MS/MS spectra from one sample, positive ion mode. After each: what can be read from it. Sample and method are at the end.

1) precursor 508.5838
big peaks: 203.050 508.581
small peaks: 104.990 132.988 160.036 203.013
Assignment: Tentative composition C35H74N+. This scan alone may not settle the call. Retention 707 s.

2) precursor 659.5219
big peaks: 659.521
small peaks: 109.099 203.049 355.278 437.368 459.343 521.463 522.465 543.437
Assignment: Tentative composition C39H72NaO6+. Retention 631 s.
Peak assignments: 355.278 C19H40NaO4+; 459.343 C27H48NaO4+; 521.463 C35H62NaO+; 543.437 C33H60NaO4+; 659.521 C39H72NaO6+ (precursor)

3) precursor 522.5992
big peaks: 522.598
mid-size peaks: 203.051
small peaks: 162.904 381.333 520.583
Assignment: Composition C36H76N+; not identified further. This scan alone may not settle the call. Retention 576 s.

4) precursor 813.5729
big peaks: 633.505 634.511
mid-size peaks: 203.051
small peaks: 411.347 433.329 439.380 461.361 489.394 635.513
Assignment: Tentatively the lipid PC 36:5;O (C44H78NO9P, [M+NH4]+). Another ion of the same compound would help confirm this. Retention 573 s.

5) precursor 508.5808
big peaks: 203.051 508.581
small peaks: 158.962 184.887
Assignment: Tentative composition C35H74N+. Retention 701 s.

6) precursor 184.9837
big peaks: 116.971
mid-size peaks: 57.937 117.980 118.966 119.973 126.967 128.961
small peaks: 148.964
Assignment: Likely inorganic or metal-containing ion. Retention 692 s.

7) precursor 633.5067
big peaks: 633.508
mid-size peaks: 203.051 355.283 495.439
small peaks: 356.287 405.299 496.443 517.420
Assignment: Tentative composition C37H70NaO6+. Retention 632 s.
Peak assignments: 203.051 C6H12NaO6+; 517.420 C31H58NaO4+; 633.508 C37H70NaO6+ (precursor)

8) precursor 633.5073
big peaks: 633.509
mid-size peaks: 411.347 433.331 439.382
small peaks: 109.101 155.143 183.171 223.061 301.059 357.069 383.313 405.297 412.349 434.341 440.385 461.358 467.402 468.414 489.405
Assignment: Ion C37H70NaO6+, likely [M+Na]+ of C37H70O6; structure open. Class: Glycerolipids. Retention 573 s.
Peak assignments: 109.101 C8H13+; 155.143 C10H19O+; 405.297 C23H42NaO4+; 411.347 C25H47O4+; 461.358 C27H50NaO4+; 467.402 C27H56NaO4+; 633.509 C37H70NaO6+ (precursor)

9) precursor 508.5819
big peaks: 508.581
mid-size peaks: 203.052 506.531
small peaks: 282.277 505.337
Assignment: Composition C35H74N+; not identified further. This scan alone may not settle the call. Retention 667 s.

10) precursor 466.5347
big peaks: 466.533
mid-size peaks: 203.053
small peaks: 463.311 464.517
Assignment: Tentative composition C32H68N+. Retention 639 s.

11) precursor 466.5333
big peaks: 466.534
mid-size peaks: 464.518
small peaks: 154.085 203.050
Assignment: Composition C32H68N+; not identified further. Retention 653 s.

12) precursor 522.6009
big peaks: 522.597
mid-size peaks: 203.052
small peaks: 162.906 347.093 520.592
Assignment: Tentative composition C36H76N+. This scan alone may not settle the call. Retention 581 s.

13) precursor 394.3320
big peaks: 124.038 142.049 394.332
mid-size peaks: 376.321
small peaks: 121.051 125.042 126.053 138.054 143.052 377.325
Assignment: Tentative composition C24H44NO3+. Retention 553 s.
Peak assignments: 124.038 C6H6NO2+; 142.049 C6H8NO3+; 376.321 C24H42NO2+; 394.332 C24H44NO3+ (precursor)

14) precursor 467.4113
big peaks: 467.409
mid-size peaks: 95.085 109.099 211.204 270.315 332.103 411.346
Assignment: Tentative composition C29H55O4+. This scan alone may not settle the call. Retention 601 s.
Peak assignments: 95.085 C7H11+; 211.204 C14H27O+; 411.346 C25H47O4+; 467.409 C29H55O4+ (precursor)

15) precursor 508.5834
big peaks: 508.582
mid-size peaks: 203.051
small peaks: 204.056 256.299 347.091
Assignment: Tentative composition C35H74N+. This scan alone may not settle the call. Retention 698 s.

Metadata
Source given for the study: food metagenome
Mass spectrometer: maXis
Sample: setting: liquid; material: Vinegar; food category: food_source_plant; method: C18 reverse phase UHPLC, ESI positive, Bruker maXis impact HD; extract: ethanol-water (9:1)
Data set: GFOP - Food - Beverage - Data set 1
MassIVE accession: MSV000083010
